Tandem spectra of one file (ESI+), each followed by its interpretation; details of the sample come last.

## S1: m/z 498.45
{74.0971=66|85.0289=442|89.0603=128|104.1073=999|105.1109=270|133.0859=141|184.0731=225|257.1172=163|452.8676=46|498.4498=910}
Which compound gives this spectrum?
Fragments with one fitting formula: 104.1073 C5H14NO+, 89.0603 C4H9O2+, 85.0289 C4H5O2+, 74.0971 C4H12N+. Commonly read as 104.1073 (choline), though other structures fit. RT = 17.6 min

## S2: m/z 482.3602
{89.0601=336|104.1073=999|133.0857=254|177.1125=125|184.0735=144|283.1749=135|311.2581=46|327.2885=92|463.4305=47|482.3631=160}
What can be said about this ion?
Fragments with one fitting formula: 104.1073 C5H14NO+, 89.0601 C4H9O2+. Commonly read as 104.1073 (choline), 89.0601 (polyethylene glycol unit), though other structures fit. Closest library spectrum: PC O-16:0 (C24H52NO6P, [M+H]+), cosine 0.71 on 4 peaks; too weak to name it. RT = 17.6 min

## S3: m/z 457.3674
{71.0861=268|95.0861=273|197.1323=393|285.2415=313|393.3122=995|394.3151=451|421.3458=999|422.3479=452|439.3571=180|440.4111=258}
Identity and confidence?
Fragments with one fitting formula: 95.0861 C7H11+, 71.0861 C5H11+. RT = 17.5 min

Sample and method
Species: Theonella swinhoei
MS platform: Q Exactive
Preparation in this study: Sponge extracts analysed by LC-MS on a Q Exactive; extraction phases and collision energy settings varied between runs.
Study: Theonella swinhoei (white chemotype)
Repository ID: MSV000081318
